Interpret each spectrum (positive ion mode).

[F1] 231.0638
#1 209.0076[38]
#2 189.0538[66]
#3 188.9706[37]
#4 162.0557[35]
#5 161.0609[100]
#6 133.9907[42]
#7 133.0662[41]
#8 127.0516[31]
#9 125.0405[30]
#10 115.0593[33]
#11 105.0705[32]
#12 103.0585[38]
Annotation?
Best ion formula, uncertain: C13H11O4+. May be an in-source fragment. Retention time: 228 s.

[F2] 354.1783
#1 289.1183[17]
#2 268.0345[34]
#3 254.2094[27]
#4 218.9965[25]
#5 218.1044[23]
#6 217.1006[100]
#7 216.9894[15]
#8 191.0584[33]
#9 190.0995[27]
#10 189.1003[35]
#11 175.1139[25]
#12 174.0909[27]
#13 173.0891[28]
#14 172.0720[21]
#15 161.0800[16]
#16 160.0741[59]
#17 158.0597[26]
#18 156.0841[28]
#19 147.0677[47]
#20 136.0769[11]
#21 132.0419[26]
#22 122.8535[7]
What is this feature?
[M+H]+ of C20H23N3O3; probably CCOc1ccc(NC(=O)N2CC3CC(C2)c2cccc(=O)n2C3)cc1 or a near isomer. Retention time: 230 s.
Assigned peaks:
- m/z 132.0419 C3H6N3O3+
- m/z 136.0769 C8H10NO+
- m/z 158.0597 C10H8NO+ (C10H16N2O2 lost)
- m/z 172.0720 C6H10N3O3+ (C14H14 lost)
- m/z 174.0909 C11H12NO+ (C9H12N2O2 lost)
- m/z 175.1139 C12H15O+ (C8H9N3O2 lost)
- m/z 217.1006 C17H13+ (C3H11N3O3 lost)
Structure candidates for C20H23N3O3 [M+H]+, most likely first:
- 31% CCOc1ccc(NC(=O)N2CC3CC(C2)c2cccc(=O)n2C3)cc1
- 10% CCOc1ccccc1NC(=O)N1CC2CC(C1)c1cccc(=O)n1C2
- 59% other

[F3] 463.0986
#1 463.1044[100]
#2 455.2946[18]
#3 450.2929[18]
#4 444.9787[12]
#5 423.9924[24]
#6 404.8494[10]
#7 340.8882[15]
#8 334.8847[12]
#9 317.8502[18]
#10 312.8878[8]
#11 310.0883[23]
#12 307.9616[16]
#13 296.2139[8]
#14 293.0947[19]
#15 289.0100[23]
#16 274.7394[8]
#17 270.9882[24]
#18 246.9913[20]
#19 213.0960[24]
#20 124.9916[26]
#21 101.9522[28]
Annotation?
Composition C23H21ClN2NaO5+; not identified further. Another ion of the same compound would help confirm this. Retention time: 231 s.

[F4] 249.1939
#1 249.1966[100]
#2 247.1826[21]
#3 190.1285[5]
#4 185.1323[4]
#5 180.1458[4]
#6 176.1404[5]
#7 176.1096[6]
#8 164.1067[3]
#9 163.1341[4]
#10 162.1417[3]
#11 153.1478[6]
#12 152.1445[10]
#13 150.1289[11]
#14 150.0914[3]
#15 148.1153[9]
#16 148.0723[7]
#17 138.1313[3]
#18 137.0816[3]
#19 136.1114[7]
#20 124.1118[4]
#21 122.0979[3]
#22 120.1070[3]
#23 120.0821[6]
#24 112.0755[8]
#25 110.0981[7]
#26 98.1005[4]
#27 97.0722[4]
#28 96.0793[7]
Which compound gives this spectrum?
Best ion formula, uncertain: C15H25N2O+. Retention time: 87 s.

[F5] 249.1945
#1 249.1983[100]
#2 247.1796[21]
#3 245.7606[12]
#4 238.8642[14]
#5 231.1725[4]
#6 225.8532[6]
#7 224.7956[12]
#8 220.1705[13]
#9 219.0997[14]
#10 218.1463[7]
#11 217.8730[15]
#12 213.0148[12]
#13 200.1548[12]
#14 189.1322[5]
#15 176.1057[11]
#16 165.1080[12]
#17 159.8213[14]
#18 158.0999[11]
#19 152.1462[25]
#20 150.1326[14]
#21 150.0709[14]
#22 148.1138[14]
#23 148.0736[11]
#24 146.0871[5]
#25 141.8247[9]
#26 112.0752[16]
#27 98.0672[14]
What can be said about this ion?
Best ion formula, uncertain: C15H25N2O+. A better scan would help confirm this. Much of the strong signal is not assigned to this ion. Retention time: 75 s.

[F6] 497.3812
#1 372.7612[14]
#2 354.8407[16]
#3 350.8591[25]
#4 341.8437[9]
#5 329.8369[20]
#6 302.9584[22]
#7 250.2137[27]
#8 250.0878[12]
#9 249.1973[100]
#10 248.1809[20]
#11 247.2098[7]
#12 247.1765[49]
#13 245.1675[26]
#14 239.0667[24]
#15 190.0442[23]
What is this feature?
Best ion formula, uncertain: C30H49N4O2+. Another ion of the same compound would help confirm this. Retention time: 87 s.

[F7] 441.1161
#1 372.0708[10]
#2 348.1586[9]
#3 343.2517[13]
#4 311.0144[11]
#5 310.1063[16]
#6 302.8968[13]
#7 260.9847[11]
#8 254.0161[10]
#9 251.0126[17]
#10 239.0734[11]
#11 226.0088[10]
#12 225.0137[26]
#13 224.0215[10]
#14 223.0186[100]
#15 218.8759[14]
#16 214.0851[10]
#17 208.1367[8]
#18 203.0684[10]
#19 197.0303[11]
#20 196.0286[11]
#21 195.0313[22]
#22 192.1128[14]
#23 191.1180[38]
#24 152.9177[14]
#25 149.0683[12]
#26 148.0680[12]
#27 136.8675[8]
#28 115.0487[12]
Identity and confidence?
[M+H]+ of C23H21ClN2O5, probably Cc1c(CC(=O)N2CC3CC(C2)c2cccc(=O)n2C3)c(=O)oc2cc(O)c(Cl)cc12. Retention time: 224 s.
Assigned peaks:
- m/z 115.0487 C4H7N2O2+
- m/z 191.1180 C11H15N2O+ (piece *N1CC2CC(C1)c1cccc(=O)n1C2)
- m/z 203.0684 C7H11N2O5+
- m/z 251.0126 C12H8ClO4+ (piece *C(=O)Cc1c(C)c2cc(Cl)c(O)cc2oc1=O)
- m/z 310.1063 C18H16NO4+ (C5H6ClNO lost)
- m/z 348.1586 C22H22NO3+ (CClNO2 lost)
Structure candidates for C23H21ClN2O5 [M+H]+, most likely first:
- 82% Cc1c(CC(=O)N2CC3CC(C2)c2cccc(=O)n2C3)c(=O)oc2cc(O)c(Cl)cc12
- 18% other

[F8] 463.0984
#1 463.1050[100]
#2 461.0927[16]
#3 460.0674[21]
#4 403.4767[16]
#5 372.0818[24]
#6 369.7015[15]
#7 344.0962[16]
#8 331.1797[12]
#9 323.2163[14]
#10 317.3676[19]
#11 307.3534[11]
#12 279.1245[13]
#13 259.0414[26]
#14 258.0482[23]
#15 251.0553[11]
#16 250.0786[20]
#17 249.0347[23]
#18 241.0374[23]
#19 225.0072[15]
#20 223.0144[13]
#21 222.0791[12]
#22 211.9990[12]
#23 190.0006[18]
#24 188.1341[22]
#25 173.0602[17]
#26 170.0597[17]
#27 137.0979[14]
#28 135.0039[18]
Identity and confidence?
[M+Na]+ of C23H21ClN2O5; best candidate, uncertain: Cc1cc(=O)oc2cc(OCC(=O)N3CC4CC(C3)c3cccc(=O)n3C4)c(Cl)cc12. Another ion of the same compound would help confirm this. Retention time: 237 s.
Assigned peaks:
- m/z 137.0979 C9H13O+
- m/z 173.0602 C11H9O2+
- m/z 251.0553 C10H13ClN2NaO2+
- m/z 279.1245 C15H19O5+ (C8H2ClN2Na lost)
- m/z 463.1050 C23H21ClN2NaO5+ (precursor)

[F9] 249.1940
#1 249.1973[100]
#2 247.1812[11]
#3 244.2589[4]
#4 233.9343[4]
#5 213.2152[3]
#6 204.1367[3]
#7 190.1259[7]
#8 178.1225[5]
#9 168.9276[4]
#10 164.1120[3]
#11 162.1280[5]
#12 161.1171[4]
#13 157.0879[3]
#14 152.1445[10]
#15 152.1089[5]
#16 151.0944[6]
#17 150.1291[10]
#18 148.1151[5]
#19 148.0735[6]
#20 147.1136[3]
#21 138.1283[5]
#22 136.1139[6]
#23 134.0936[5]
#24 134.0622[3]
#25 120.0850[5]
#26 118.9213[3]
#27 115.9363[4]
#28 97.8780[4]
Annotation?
Best ion formula, uncertain: C15H25N2O+. Retention time: 89 s.

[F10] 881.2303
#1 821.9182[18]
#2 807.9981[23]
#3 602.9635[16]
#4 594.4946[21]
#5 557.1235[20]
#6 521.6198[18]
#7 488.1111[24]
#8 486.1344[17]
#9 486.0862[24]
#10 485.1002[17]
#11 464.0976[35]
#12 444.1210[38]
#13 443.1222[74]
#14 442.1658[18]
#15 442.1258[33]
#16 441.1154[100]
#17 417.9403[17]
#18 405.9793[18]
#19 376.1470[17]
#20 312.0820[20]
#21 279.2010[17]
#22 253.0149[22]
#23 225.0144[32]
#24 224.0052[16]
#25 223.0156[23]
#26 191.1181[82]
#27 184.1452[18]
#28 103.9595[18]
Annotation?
[2M+H]+ of C23H21ClN2O5; best candidate, uncertain: Cc1cc(=O)oc2cc(OCC(=O)N3CC4CC(C3)c3cccc(=O)n3C4)c(Cl)cc12. Another ion of the same compound would help confirm this. Retention time: 237 s.
Assigned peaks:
- m/z 184.1452 C9H18N3O+
- m/z 279.2010 C11H27N4O4+

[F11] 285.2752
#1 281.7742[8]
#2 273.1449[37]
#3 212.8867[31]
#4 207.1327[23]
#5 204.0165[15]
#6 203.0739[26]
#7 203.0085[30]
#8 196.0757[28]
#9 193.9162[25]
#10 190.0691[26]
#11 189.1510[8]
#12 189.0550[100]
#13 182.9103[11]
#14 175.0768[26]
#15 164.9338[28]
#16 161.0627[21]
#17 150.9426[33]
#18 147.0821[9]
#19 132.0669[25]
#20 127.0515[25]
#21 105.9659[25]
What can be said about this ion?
Best ion formula, uncertain: C18H37O2+. A better scan would help confirm this. Much of the strong signal is not assigned to this ion. Retention time: 222 s.

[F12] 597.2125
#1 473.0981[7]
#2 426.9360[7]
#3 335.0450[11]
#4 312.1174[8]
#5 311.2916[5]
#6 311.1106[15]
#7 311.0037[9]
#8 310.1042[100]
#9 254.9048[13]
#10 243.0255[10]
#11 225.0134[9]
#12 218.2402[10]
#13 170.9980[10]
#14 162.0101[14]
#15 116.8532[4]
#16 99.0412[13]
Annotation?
C32H34N2NaO8+; most likely C16H17NO4 as [2M+Na]+. No structure assigned. Another ion of the same compound would help confirm this. Retention time: 226 s.
Assigned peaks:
- m/z 99.0412 C3H8NaO2+
- m/z 310.1042 C16H17NNaO4+

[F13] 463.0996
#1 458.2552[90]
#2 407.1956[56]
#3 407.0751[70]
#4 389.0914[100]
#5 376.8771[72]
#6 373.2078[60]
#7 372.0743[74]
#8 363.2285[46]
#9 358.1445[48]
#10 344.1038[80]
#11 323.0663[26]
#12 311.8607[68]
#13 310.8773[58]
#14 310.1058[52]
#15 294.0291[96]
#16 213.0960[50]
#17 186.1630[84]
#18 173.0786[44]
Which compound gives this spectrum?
Composition C23H21ClN2NaO5+; not identified further. Another ion of the same compound would help confirm this. Retention time: 229 s.

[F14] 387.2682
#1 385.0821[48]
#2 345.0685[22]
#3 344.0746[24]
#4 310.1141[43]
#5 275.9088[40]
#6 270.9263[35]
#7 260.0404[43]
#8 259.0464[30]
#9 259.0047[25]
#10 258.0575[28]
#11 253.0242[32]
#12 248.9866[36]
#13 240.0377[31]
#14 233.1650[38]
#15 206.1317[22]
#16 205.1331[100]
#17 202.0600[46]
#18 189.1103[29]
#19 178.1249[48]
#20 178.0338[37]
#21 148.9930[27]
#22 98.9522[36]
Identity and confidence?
Best ion formula, uncertain: C20H36N4NaO2+. A better scan would help confirm this. Much of the strong signal is not assigned to this ion. Retention time: 233 s.

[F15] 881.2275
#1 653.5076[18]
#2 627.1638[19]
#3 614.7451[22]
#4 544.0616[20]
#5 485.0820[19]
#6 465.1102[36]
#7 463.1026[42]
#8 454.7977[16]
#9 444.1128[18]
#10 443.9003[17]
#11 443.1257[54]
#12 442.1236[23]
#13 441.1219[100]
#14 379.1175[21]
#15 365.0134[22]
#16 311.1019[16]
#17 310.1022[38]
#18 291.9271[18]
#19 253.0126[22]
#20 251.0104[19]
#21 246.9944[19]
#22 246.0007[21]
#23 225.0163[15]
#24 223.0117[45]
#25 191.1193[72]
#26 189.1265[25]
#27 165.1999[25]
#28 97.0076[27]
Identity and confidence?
[2M+H]+ of C23H21ClN2O5; best candidate, uncertain: Cc1cc(=O)oc2cc(OCC(=O)N3CC4CC(C3)c3cccc(=O)n3C4)c(Cl)cc12. Another ion of the same compound would help confirm this. Retention time: 236 s.
Assigned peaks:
- m/z 291.9271 C5H4Cl2NO9+

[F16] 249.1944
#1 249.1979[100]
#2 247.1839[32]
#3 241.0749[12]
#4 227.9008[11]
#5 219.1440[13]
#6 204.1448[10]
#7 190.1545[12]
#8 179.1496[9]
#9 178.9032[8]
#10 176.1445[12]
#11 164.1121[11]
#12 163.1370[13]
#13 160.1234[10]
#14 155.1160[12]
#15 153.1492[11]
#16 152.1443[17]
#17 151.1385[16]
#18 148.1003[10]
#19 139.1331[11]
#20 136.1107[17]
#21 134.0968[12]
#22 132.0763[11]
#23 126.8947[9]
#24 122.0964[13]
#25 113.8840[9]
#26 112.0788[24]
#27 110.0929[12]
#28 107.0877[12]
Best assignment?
Best ion formula, uncertain: C15H25N2O+. Retention time: 77 s.

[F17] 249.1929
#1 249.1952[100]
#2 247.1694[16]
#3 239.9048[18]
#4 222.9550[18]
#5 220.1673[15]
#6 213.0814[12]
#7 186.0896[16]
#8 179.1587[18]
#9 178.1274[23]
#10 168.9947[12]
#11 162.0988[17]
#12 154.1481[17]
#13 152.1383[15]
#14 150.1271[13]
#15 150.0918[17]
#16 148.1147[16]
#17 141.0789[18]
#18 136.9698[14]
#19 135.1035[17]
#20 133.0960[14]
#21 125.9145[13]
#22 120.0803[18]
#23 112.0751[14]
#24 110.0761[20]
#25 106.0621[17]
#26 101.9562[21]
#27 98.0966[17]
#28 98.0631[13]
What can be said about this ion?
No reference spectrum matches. No formula scored well. Small ions: 133.0960 C5H13N2O2+, 98.0966 C6H12N+. Retention time: 61 s.

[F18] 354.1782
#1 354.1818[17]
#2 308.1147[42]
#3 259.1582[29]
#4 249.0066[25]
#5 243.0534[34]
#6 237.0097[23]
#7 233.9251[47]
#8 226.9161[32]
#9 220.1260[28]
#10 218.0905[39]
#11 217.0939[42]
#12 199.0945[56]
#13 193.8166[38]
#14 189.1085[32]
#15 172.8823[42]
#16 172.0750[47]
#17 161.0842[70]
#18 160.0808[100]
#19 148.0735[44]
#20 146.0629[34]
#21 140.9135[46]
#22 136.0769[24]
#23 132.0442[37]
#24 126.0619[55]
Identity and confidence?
Best ion formula, uncertain: C20H24N3O3+. Much of the strong signal is not assigned to this ion. Retention time: 232 s.

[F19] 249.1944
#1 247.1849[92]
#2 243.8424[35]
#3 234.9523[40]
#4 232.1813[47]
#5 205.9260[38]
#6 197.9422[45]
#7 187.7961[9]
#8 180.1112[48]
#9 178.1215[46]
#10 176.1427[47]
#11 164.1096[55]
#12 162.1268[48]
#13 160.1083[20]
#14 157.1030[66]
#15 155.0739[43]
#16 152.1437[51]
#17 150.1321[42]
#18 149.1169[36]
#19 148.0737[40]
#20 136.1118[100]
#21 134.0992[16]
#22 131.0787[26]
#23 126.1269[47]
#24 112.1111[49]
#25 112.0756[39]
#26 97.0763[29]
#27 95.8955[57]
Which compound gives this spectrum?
Best ion formula, uncertain: C15H25N2O+. A better scan would help confirm this. Retention time: 76 s.

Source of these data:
Acquired on: maXis
Preparation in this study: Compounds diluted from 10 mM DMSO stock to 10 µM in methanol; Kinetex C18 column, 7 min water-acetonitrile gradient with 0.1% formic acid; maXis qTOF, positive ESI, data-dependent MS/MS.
Study design: Spectral library of NIH Natural Product Library compounds, each acquired as a single pure compound at 10 µM in methanol by LC-MS/MS. There is no biological comparison; the runs serve as reference spectra.
Sample metadata: material: natural product library compound MLS001162685; method: Bruker maXis qTOF, positive ESI, C18 reversed phase LC-MS/MS; run type: standard
Dataset: NIH Natural Products Library
Repository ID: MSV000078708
